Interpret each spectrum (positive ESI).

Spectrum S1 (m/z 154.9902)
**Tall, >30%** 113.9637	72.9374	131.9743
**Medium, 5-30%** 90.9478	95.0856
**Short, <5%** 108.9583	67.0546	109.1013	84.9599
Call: Reads as inorganic or metal-containing ion. Estimated probability 0.80. tR 8.2 min.

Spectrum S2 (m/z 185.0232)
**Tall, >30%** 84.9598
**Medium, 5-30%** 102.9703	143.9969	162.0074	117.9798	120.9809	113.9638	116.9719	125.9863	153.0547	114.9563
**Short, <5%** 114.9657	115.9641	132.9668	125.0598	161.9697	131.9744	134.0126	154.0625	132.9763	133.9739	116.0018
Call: Probably not a sample metabolite as such: calcium adduct ion, CaC5H9N2O3+. Estimated probability 0.93. tR 8.2 min.

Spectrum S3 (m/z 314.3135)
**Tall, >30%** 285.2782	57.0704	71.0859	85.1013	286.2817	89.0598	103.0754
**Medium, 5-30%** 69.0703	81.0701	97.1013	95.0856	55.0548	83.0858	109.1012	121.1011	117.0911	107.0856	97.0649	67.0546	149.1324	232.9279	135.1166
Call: Fragments with one fitting formula: 109.1012 C8H13+, 107.0856 C8H11+, 97.1013 C7H13+, 95.0856 C7H11+, 89.0598 C4H9O2+, 85.1013 C6H13+, 83.0858 C6H11+, 81.0701 C6H9+, 71.0859 C5H11+, 69.0703 C5H9+, 67.0546 C5H7+, 57.0704 C4H9+, 55.0548 C4H7+. tR 8.2 min.

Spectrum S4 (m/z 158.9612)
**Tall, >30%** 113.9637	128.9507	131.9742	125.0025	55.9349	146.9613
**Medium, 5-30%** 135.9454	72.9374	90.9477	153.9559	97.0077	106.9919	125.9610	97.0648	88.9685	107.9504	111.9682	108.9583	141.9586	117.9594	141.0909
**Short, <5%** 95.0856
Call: Reads as inorganic or metal-containing ion. Estimated probability 0.80. tR 8.2 min.

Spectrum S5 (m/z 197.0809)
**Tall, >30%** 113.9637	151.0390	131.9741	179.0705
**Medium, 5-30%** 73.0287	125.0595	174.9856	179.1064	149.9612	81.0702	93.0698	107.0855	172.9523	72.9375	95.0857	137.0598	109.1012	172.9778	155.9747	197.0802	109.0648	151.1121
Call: Ion formula probably C10H13O4+. tR 8.2 min.

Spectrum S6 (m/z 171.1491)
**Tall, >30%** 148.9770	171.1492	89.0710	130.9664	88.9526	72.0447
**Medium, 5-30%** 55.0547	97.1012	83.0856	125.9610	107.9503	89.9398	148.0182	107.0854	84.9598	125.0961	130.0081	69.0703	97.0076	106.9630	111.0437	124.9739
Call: C9H19N2O+; most likely C9H18N2O as [M+H]+. No structure assigned. tR 8.2 min.

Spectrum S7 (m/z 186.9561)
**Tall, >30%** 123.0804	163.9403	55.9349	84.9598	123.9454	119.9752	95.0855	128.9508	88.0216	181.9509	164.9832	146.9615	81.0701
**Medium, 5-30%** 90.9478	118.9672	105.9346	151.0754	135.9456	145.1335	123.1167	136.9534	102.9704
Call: Reads as inorganic or metal-containing ion. Estimated probability 0.80. tR 8.2 min.

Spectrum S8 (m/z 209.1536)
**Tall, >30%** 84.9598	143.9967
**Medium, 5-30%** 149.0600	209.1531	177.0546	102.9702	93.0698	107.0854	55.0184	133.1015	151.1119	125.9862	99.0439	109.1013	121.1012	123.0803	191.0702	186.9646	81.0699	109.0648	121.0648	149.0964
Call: C13H21O2+; most likely C13H20O2 as [M+H]+. No structure assigned. Much of the strong signal is not assigned to this ion. tR 8.3 min.

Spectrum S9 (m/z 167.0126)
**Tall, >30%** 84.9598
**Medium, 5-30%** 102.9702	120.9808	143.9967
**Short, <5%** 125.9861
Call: Reads as inorganic or metal-containing ion. Estimated probability 0.80. tR 8.3 min.

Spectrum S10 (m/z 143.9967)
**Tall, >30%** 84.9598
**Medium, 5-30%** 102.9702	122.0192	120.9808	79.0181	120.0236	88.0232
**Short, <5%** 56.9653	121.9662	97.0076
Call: Reads as inorganic or metal-containing ion. Estimated probability 0.80. tR 8.3 min.

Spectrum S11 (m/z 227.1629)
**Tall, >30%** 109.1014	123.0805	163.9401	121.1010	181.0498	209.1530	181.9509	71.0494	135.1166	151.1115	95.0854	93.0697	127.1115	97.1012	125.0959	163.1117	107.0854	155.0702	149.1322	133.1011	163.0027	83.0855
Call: C13H23O3+; most likely C13H22O3 as [M+H]+. No structure assigned. This scan alone may not settle the call. Estimated probability 0.87. tR 8.3 min.
Assigned peaks: 71.0494 C4H7O+; 83.0855 C6H11+; 93.0697 C7H9+; 95.0854 C7H11+; 97.1012 C7H13+; 107.0854 C8H11+; 109.1014 C8H13+; 123.0805 C8H11O+; 125.0959 C8H13O+; 127.1115 C8H15O+; 149.1322 C11H17+ (C2H6O3 lost); 151.1115 C10H15O+ (C3H8O2 lost); 155.0702 C8H11O3+ (C5H12 lost); 163.1117 C11H15O+ (C2H8O2 lost); 209.1530 C13H21O2+ (H2O lost)

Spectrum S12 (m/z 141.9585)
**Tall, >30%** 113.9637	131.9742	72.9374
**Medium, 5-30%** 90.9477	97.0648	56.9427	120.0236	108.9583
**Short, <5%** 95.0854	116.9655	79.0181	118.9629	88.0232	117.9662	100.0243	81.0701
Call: Reads as inorganic or metal-containing ion. Estimated probability 0.80. tR 8.3 min.

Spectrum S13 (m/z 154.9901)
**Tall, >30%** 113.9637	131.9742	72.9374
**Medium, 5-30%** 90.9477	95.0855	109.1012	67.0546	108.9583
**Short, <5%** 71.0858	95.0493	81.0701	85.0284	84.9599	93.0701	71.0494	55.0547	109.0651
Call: Reads as inorganic or metal-containing ion. Estimated probability 0.80. tR 8.3 min.

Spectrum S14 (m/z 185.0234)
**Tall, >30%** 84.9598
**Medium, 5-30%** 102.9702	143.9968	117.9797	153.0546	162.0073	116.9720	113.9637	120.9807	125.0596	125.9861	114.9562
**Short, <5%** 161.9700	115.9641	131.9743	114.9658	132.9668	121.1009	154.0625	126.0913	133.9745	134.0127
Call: Reads as inorganic or metal-containing ion. Estimated probability 0.80. tR 8.4 min.

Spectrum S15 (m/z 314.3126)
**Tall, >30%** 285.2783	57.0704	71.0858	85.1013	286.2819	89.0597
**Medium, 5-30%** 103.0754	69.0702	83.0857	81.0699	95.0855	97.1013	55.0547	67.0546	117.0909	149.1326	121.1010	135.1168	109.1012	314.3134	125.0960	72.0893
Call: Fragments with one fitting formula: 109.1012 C8H13+, 97.1013 C7H13+, 95.0855 C7H11+, 89.0597 C4H9O2+, 85.1013 C6H13+, 83.0857 C6H11+, 81.0699 C6H9+, 71.0858 C5H11+, 69.0702 C5H9+, 67.0546 C5H7+, 57.0704 C4H9+, 55.0547 C4H7+. tR 8.4 min.

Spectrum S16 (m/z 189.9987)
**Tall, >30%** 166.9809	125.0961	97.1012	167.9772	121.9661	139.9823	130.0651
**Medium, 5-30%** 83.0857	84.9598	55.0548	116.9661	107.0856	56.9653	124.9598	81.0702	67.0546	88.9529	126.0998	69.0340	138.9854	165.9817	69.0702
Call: Reads as inorganic or metal-containing ion. This scan alone may not settle the call. Estimated probability 0.77. tR 8.4 min.

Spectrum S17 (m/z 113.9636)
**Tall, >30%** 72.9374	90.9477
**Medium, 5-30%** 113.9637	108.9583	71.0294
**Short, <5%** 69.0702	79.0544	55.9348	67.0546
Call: Probably not a sample metabolite as such: iron adduct ion, FeC2H4NO+. Estimated probability 0.97. tR 8.4 min.

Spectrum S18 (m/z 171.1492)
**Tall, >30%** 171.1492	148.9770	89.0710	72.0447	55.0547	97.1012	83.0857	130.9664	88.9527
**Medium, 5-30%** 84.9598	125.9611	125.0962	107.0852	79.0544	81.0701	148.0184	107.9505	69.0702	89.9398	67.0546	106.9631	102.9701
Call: C9H19N2O+; most likely C9H18N2O as [M+H]+. No structure assigned. Estimated probability 0.87. tR 8.4 min.
Possible structures for C9H18N2O [M+H]+ (probability): 3-Cyclohexyl-1,1-dimethylurea, CN(C)C(=O)NC1CCCCC1: 0.10; something else: 0.90
Assigned peaks: 55.0547 C4H7+; 67.0546 C5H7+; 69.0702 C5H9+; 72.0447 C3H6NO+ (C6H13N lost); 79.0544 C6H7+ (C3H12N2O lost); 81.0701 C6H9+ (C3H10N2O lost); 83.0857 C6H11+ (C3H8N2O lost); 89.0710 C3H9N2O+ (C6H10 lost); 97.1012 C7H13+ (C2H6N2O lost); 107.0852 C8H11+ (CH8N2O lost); 125.0962 C8H13O+ (CH6N2 lost); 171.1492 C9H19N2O+ (precursor)

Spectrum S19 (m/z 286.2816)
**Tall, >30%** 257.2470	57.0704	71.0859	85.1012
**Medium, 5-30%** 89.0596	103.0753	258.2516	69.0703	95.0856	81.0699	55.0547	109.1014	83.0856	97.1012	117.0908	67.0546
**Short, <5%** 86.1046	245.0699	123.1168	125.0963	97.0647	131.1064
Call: Fragments with one fitting formula: 85.1012 C6H13+, 83.0856 C6H11+, 81.0699 C6H9+, 71.0859 C5H11+, 69.0703 C5H9+, 67.0546 C5H7+, 57.0704 C4H9+, 55.0547 C4H7+. tR 8.4 min.

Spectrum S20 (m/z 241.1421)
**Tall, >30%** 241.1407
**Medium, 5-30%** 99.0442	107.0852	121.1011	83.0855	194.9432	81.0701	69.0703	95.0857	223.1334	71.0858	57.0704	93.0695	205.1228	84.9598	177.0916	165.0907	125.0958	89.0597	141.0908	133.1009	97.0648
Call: Losses from the precursor: C6H10O4 to 95.0857. Formula candidates: C13H21O4+ (score 0.82, explains 90%). If right, neutral C13H20O4, [M+H]+. Under C13H21O4+: fragments: 223.1334 C13H19O3+, 205.1228 C13H17O2+, 177.0916 C11H13O2+, 165.0907 C10H13O2+, 141.0908 C8H13O2+, 125.0958 C8H13O+, 107.0852 C8H11+, 99.0442 C5H7O2+, 97.0648 C6H9O+, 95.0857 C7H11+, 93.0695 C7H9+, 89.0597 C4H9O2+, 83.0855 C6H11+, 81.0701 C6H9+, 71.0858 C5H11+, 69.0703 C5H9+, 57.0704 C4H9+. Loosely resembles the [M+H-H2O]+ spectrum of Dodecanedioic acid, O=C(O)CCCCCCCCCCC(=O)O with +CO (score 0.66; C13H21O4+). tR 8.4 min.

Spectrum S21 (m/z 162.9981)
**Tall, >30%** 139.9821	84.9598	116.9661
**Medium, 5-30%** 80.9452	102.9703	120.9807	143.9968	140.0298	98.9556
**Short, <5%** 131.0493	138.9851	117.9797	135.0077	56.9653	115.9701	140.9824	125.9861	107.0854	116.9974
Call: Reads as inorganic or metal-containing ion. This scan alone may not settle the call. Estimated probability 0.78. tR 8.4 min.

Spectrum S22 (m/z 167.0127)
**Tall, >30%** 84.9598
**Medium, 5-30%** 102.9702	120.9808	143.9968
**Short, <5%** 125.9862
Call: Reads as inorganic or metal-containing ion. Estimated probability 0.80. tR 8.5 min.

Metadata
Organism or sample type: Homo sapiens
Instrument: Q Exactive
Preparation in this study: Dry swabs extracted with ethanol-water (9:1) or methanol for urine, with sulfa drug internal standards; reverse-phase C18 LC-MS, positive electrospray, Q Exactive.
Material: feces
Extract: ethanol-water (9:1)
Method: C18 positive ESI, Q Exactive
Clinical group: healthy
Study: Amerindians UrbanizationGradient
Repository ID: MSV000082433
